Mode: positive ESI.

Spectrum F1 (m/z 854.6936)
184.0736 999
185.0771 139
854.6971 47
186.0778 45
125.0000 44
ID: A weak lead: PC O-42:4, C50H94NO7P, [M+H]+. The selected precursor is its M+2 isotope peak. RT = 1442 s

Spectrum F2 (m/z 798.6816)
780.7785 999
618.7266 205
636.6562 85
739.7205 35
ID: Ion formula C47H92NO8+; adduct and structure open. This scan alone may not settle the call. Some main peaks are unassigned, so the spectrum may be mixed. RT = 1445 s

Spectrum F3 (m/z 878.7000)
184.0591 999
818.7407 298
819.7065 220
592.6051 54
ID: Ion formula probably C52H97NO7P+. This scan alone may not settle the call. RT = 1446 s

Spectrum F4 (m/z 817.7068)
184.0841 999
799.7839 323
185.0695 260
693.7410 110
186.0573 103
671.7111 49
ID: Ion formula probably C47H96N2O6P+. The selected precursor is its M+2 isotope peak. RT = 1447 s

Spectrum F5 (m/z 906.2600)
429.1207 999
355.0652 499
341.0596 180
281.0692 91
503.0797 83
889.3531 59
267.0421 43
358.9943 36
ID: Reads as siloxane background ion. This scan alone may not settle the call. RT = 1452 s

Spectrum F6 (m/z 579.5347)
579.5350 999 C37H71O4+ (precursor)
95.0854 600 C7H11+
109.1012 452 C8H13+
123.1169 264 C9H15+
97.1010 249 C7H13+
239.2374 170 C16H31O+
137.1327 134 C10H17+
111.1168 118 C8H15+
267.2686 96 C18H35O+
151.1483 57 C11H19+
125.1325 38 C9H17+
221.2266 37 C16H29+
165.1641 36 C12H21+
249.2580 34 C18H33+
ID: Ion formula probably C37H71O4+. RT = 1454 s

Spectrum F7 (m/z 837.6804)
654.6174 999
778.6093 428 C44H86NNaO6P+ (loss of C3H9N)
146.9821 100 C2H5NaO4P+
837.6833 32 C47H95N2NaO6P+ (precursor)
ID: Probably SM 42:1;O2, C47H95N2O6P, as [M+Na]+. RT = 1457 s

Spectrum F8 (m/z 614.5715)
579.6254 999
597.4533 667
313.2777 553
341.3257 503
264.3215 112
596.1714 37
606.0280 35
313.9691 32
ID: Ion formula probably C37H76NO5+. RT = 1459 s

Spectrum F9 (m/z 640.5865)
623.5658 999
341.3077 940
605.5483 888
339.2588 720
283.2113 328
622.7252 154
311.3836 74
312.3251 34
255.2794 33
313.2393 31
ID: Ion formula C39H78NO5+; adduct and structure open. RT = 1460 s

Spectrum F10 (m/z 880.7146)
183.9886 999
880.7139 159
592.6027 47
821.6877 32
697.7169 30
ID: Ion formula probably C52H99NO7P+. This scan alone may not settle the call. RT = 1461 s

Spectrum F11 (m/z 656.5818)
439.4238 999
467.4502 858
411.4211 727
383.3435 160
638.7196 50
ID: Ion formula probably C39H78NO6+. RT = 1467 s

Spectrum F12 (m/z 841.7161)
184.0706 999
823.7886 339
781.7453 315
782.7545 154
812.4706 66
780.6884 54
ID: Ion formula C49H98N2O6P+; adduct and structure open. RT = 1467 s

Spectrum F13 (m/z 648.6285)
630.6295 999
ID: Ion formula probably C42H82NO3+. Some main peaks are unassigned, so the spectrum may be mixed. RT = 1470 s

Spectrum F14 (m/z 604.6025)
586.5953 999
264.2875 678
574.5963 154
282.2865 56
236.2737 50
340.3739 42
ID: Ion formula probably C40H78NO2+. This scan alone may not settle the call. RT = 1473 s

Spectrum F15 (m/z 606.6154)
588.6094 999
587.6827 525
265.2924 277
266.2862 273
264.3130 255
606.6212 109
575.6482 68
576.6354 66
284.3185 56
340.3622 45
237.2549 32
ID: Ion formula probably C40H80NO2+. This scan alone may not settle the call. RT = 1474 s

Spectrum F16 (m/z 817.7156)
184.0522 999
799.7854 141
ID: Probably SM 42:0;O2, C47H97N2O6P, as [M+H]+. This scan alone may not settle the call. RT = 1476 s

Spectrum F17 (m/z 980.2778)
429.0677 999
503.0620 893 C26H15O11+
281.0275 529 C10H10NaO8+
355.0748 417
341.0151 242 C13H9O11+
963.1450 137
299.0139 128
415.0089 73
266.9879 61
358.9808 46
324.9985 46
221.0716 38
249.0069 31
ID: Ion C45H51NNaO22+, likely [M+Na]+ of C45H51NO22; structure open. This scan alone may not settle the call. RT = 1481 s

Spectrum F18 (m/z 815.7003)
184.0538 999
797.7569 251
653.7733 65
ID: Ion formula probably C47H96N2O6P+. RT = 1485 s

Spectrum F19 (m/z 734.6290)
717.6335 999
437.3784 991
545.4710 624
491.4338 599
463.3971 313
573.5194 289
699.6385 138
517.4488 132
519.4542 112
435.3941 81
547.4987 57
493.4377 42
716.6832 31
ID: Ion formula C45H84NO6+; adduct and structure open. This scan alone may not settle the call. RT = 1486 s

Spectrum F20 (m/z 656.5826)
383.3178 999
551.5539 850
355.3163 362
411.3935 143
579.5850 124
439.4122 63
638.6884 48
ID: Ion formula probably C39H78NO6+. RT = 1489 s

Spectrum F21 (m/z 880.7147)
183.9999 999 C3H7NO6P+
597.4937 169
820.6959 168 C50H95NO5P+ (loss of C2H4O2)
821.6783 96 C50H94O6P+ (loss of C2H5NO)
598.5077 95
862.7700 93
845.6465 71
599.5364 66
861.7869 60
607.5305 58
594.5213 38
863.8265 36
600.6245 33
551.5385 30
ID: Probably PC O-44:4, C52H98NO7P, as [M+H]+. This scan alone may not settle the call. RT = 1493 s

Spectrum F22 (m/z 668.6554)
650.6450 999 C42H84NO3+ (loss of H2O)
300.2899 741 C18H38NO2+
282.2795 730 C18H36NO+
264.2688 504 C18H34N+
283.2635 359 C18H35O2+
311.2947 356 C20H39O2+
318.3004 273 C18H40NO3+
632.6349 252 C42H82NO2+ (loss of 2 H2O)
368.3891 239 C24H50NO+
265.2528 172 C18H33O+
252.2691 57 C17H34N+
95.0854 40 C7H11+
109.1012 33
270.2794 33
ID: Probably Cer 42:0;O3, C42H85NO4, as [M+H]+. RT = 1493 s

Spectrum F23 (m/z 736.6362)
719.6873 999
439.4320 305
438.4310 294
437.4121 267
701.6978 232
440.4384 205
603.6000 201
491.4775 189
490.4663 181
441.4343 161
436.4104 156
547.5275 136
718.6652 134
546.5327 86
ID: Ion formula probably C45H84NO6+. The selected precursor is its M+2 isotope peak. RT = 1495 s

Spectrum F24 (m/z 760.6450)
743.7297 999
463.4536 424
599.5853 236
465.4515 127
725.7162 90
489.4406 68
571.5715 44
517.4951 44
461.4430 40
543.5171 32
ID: Ion formula C47H86NO6+; adduct and structure open. This scan alone may not settle the call. Some main peaks are unassigned, so the spectrum may be mixed. RT = 1496 s

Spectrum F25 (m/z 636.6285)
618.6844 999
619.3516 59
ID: Ion formula probably C41H82NO3+. Some main peaks are unassigned, so the spectrum may be mixed. RT = 1499 s

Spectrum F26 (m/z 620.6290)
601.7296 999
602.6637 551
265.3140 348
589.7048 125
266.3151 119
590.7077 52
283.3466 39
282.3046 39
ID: Reads as inorganic or metal-containing ion. RT = 1500 s

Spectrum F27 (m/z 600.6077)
264.2684 999 C18H34N+
250.2831 172
354.4264 72
583.4604 53
264.9423 42
ID: Probably Cer 41:1;O2, C41H81NO3, as [M+H-2H2O]+. This scan alone may not settle the call. RT = 1502 s

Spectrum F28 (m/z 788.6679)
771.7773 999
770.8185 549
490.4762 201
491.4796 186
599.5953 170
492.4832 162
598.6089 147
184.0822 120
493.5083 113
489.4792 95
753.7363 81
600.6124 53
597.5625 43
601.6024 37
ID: Ion formula probably C49H88NO6+. The selected precursor is its M+2 isotope peak. RT = 1505 s

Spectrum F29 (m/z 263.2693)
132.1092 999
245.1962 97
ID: Ion formula probably C14H35N2O2+. This scan alone may not settle the call. Some main peaks are unassigned, so the spectrum may be mixed. RT = 1506 s

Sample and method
Source: Homo sapiens
Instrument: LTQ Velos ETD
Method: LC-MS/MS lipidomics positive mode
Clinical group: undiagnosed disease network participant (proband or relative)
Material: blood plasma
Project: Undiagnosed Disease Network Study Results, Plasma lipidomics and metabolomics
